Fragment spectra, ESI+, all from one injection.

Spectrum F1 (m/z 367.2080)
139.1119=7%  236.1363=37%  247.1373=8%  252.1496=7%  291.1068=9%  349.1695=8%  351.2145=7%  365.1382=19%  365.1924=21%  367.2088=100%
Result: Best ion formula, uncertain: C18H32NaO6+. A better scan would help confirm this. RT = 3.0 min

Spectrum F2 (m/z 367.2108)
111.0849=6%  181.0435=5%  251.1250=19%[C12H20NaO4+]  252.1182=6%  269.1130=6%  291.1539=10%[C15H24NaO4+]  309.1648=11%[C15H26NaO5+]  349.1974=11%[C18H30NaO5+]  365.1803=8%  367.2102=100%[C18H32NaO6+ (precursor)]
Result: Best ion formula, uncertain: C18H32NaO6+. A better scan would help confirm this. RT = 3.3 min

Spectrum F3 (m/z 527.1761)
149.0582=4%  153.0556=2%  154.0624=3%  181.0493=100%[C9H9O4+]  182.0515=7%  185.0810=21%[C9H13O4+]  199.0608=10%[C9H11O5+]  325.0910=7%[C15H17O8+]  343.1025=14%[C15H19O9+]  344.1018=3%
Result: Tentatively COc1cc(C(=O)OCC2OC(Oc3cc(OC)c(OC)c(OC)c3)C(O)C(O)C2O)cc(OC)c1O or a related isomer (C24H30O13, [M+H]+). RT = 3.3 min.
Possible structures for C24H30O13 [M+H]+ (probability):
  COc1cc(C(=O)OCC2OC(Oc3cc(OC)c(OC)c(OC)c3)C(O)C(O)C2O)cc(OC)c1O (0.12)
  COc1cc(OC)c(OC2OC(COC(=O)c3cc(OC)c(O)c(OC)c3)C(O)C(O)C2O)c(OC)c1 (in silico) (0.04)
  something else (0.84)

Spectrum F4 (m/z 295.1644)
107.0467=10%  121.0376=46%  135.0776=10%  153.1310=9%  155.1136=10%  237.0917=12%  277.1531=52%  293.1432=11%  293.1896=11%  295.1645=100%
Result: Best ion formula, uncertain: C15H23N2O4+. A better scan would help confirm this. RT = 3.2 min

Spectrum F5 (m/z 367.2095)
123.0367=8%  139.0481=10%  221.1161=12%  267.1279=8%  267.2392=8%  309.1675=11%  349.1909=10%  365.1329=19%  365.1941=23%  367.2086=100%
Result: Best ion formula, uncertain: C18H32NaO6+. A better scan would help confirm this. RT = 3.2 min

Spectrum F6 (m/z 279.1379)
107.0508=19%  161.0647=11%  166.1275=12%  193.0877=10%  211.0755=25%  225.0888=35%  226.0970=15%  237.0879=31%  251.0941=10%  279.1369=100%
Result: Best ion formula, uncertain: C19H19O2+. RT = 3.3 min

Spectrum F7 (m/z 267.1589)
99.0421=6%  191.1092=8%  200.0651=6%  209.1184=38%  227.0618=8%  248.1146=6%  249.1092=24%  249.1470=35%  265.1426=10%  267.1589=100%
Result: Likely formula C15H22O4 ([M+H]+, ion C15H23O4+). RT = 3.1 min

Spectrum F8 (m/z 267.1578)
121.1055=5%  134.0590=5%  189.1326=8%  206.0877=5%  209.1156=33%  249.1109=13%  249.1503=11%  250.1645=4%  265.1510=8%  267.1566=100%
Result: Best ion formula, uncertain: C15H23O4+. RT = 3.1 min

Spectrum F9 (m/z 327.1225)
207.1133=12%  211.0748=92%[C14H11O2+]  212.0796=16%  249.0872=12%  264.1104=12%  273.0886=12%[C19H13O2+]  291.1022=94%[C19H15O3+]  292.1024=23%  309.1092=100%[C19H17O4+]  310.1152=14%
Result: The ion is C19H19O5+. A better scan would help confirm this. RT = 3.1 min

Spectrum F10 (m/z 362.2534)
149.1008=14%  173.1351=21%  233.1914=18%  251.1994=44%[C16H27O2+]  308.2233=20%[C18H30NO3+]  325.2130=14%  326.2328=100%[C18H32NO4+]  327.2304=25%  344.2478=25%  362.2525=38%[C18H36NO6+ (precursor)]
Result: Likely formula C18H35NO6 ([M+H]+, ion C18H36NO6+). Class: Carboxylic acids and derivatives. A better scan would help confirm this. RT = 3.2 min.
Possible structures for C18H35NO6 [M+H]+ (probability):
  O=C(O)CNC(=O)CCCCCCCC(O)C(O)CCCCCCO (in silico) (0.17)
  something else (0.83)

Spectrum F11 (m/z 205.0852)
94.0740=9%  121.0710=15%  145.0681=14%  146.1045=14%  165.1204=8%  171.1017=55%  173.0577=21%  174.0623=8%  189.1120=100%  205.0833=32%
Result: The ion is C12H13O3+. A better scan would help confirm this. Some main peaks are unassigned, so the spectrum may be mixed. RT = 3.1 min

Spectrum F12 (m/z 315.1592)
107.0471=15%  133.0645=26%[C9H9O+]  149.0626=22%  199.0769=22%  211.0764=26%[C14H11O2+]  237.0937=11%  279.1362=100%[C19H19O2+]  280.1401=40%  297.1466=50%[C19H21O3+]  298.1512=16%
Result: Likely formula C19H22O4 ([M+H]+, ion C19H23O4+). RT = 3.3 min

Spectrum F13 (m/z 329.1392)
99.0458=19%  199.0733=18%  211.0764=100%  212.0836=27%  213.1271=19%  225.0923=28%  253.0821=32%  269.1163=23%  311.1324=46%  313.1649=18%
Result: Best ion formula, uncertain: C19H21O5+. RT = 3.2 min

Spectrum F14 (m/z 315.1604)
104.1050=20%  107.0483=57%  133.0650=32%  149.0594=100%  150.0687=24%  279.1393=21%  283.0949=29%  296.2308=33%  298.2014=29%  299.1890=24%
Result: Best ion formula, uncertain: C19H23O4+. A better scan would help confirm this. Some main peaks are unassigned, so the spectrum may be mixed. RT = 3.2 min

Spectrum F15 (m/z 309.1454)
123.0805=6%[C8H11O+]  131.0486=3%  139.0767=4%  165.0974=3%  181.0515=3%  291.1342=100%[C15H19N2O4+]  292.1345=23%  307.1496=26%  307.2147=3%  309.1457=95%[C15H21N2O5+ (precursor)]
Result: Likely formula C15H20N2O5 ([M+H]+, ion C15H21N2O5+). RT = 3.1 min

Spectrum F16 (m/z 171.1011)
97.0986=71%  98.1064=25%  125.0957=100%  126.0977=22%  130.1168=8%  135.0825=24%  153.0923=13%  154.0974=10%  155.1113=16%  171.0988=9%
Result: The ion is C9H15O3+. A better scan would help confirm this. RT = 3.1 min

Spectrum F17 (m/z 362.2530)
137.0612=17%  215.1750=7%  233.1922=20%  251.1999=22%[C16H27O2+]  308.2218=22%[C18H30NO3+]  309.2028=9%[C18H29O4+]  326.2304=100%[C18H32NO4+]  327.2349=32%  344.2408=17%[C18H34NO5+]  362.2519=10%[C18H36NO6+ (precursor)]
Result: Likely formula C18H35NO6 ([M+H]+, ion C18H36NO6+). RT = 3.3 min

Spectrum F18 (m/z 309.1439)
273.1209=5%[C15H17N2O3+]  291.1344=62%[C15H19N2O4+]  292.1362=6%  293.1466=1%  307.1529=4%  309.1449=100%[C15H21N2O5+ (precursor)]
Result: Likely formula C15H20N2O5 ([M+H]+, ion C15H21N2O5+). RT = 3.2 min

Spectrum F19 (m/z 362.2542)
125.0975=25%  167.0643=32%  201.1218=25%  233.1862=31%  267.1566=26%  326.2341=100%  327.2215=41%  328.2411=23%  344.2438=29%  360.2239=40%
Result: The ion is C18H36NO6+. A better scan would help confirm this. Some main peaks are unassigned, so the spectrum may be mixed. RT = 3.3 min

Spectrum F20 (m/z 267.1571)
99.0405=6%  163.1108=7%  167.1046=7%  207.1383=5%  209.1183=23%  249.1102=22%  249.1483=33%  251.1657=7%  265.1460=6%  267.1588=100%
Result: Best ion formula, uncertain: C15H23O4+. RT = 3.1 min

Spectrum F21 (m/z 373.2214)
89.0599=8%[C4H9O2+]  109.1009=10%[C8H13+]  135.1156=10%[C10H15+]  175.1472=24%[C13H19+]  176.1519=5%  193.1595=18%[C13H21O+]  194.1608=9%  211.1689=100%[C13H23O2+]  212.1726=14%  217.0820=5%
Result: Tentatively CC1=C(CCC(C)OC2OC(CO)C(O)C(O)C2O)C(C)(C)CC(=O)C1 or a related isomer (C19H32O7, [M+H]+). RT = 3.1 min.
Possible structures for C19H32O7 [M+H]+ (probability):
  CC1=C(CCC(C)OC2OC(CO)C(O)C(O)C2O)C(C)(C)CC(=O)C1 (0.53)
  something else (0.47)

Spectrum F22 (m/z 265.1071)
149.0991=10%  173.0584=38%[C11H9O2+]  190.0601=26%  205.0867=100%[C12H13O3+]  209.1175=12%[C12H17O3+]  217.0871=34%  223.0949=16%[C12H15O4+]  235.0952=13%[C13H15O4+]  249.1482=13%  265.1080=24%[C14H17O5+ (precursor)]
Result: The ion is C14H17O5+. A better scan would help confirm this. RT = 3.1 min

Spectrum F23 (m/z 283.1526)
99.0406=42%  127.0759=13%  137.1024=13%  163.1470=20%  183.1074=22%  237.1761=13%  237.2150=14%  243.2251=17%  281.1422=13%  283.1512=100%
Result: Best ion formula, uncertain: C15H23O5+. A better scan would help confirm this. Some main peaks are unassigned, so the spectrum may be mixed. RT = 3.1 min

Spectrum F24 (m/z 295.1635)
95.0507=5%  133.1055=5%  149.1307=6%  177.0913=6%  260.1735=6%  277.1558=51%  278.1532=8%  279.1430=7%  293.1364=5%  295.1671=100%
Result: Candidate ion formulas, none certain: C15H23N2O4+ 0.78. Top candidate: [M+H]+ of C15H22N2O4. Under C15H23N2O4+: fragment formulas: 277.1558 C15H21N2O3+, 177.0913 C11H13O2+, 149.1307 C11H17+. RT = 3.2 min

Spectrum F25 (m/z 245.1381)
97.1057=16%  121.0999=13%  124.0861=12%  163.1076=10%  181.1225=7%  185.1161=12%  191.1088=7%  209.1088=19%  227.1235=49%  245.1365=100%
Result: Likely formula C12H20O5 ([M+H]+, ion C12H21O5+). RT = 3.2 min

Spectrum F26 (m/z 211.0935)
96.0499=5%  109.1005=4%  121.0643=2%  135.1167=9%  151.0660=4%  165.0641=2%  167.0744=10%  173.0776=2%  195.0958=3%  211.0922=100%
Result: The ion is C9H16NaO4+. A better scan would help confirm this. RT = 3.1 min

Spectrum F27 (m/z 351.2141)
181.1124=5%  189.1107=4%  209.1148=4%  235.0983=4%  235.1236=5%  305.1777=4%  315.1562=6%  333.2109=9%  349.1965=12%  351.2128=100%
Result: Best ion formula, uncertain: C20H31O5+. A better scan would help confirm this. RT = 3.3 min

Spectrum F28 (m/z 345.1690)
97.0650=12%[C6H9O+]  107.0846=12%[C8H11+]  137.0594=31%[C8H9O2+]  163.0751=30%[C10H11O2+]  177.0905=100%[C11H13O2+]  178.0941=25%  181.0441=21%  195.1040=18%  221.1154=36%[C13H17O3+]  263.1033=18%
Result: Likely formula C20H24O5 ([M+H]+, ion C20H25O5+). RT = 3.1 min

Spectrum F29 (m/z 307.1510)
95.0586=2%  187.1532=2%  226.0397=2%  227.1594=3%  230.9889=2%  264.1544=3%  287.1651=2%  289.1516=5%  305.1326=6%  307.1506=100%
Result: Best ion formula, uncertain: C15H24NaO5+. A better scan would help confirm this. RT = 3.1 min

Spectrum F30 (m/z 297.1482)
107.0491=16%[C7H7O+]  133.0636=32%[C9H9O+]  177.0909=14%[C11H13O2+]  199.0725=28%  211.0738=18%[C14H11O2+]  227.0767=11%  237.0905=31%[C16H13O2+]  279.1372=100%[C19H19O2+]  280.1440=14%  297.1466=82%[C19H21O3+ (precursor)]
Result: Likely formula C19H20O3 ([M+H]+, ion C19H21O3+). RT = 3.3 min

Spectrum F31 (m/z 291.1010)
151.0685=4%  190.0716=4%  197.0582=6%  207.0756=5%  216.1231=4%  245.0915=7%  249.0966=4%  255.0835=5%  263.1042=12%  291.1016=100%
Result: Best ion formula, uncertain: C19H15O3+. RT = 3.1 min

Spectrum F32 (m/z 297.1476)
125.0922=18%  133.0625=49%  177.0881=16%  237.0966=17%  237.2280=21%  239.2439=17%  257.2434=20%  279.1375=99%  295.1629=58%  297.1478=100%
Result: Best ion formula, uncertain: C19H21O3+. Some main peaks are unassigned, so the spectrum may be mixed. RT = 3.3 min

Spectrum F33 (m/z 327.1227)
199.0773=15%  211.0728=57%  212.0806=17%  237.0904=30%[C16H13O2+]  263.1075=21%[C18H15O2+]  281.1148=20%[C18H17O3+]  291.1008=68%[C19H15O3+]  309.1104=100%[C19H17O4+]  310.1150=18%  311.1250=16%
Result: Likely formula C19H18O5 ([M+H]+, ion C19H19O5+). RT = 3.0 min

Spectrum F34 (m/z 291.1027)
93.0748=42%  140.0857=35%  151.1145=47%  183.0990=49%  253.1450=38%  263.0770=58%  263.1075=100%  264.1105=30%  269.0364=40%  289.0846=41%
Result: Neutral losses: CO to 263.1075. RT = 3.1 min

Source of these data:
Organism or sample type: Homo sapiens
Instrument: maXis
Preparation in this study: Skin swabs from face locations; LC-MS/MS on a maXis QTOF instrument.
Treatment: Colgate facial cleanser
Material: facial skin swab
Time: day 1, 24 hours after first use
Title: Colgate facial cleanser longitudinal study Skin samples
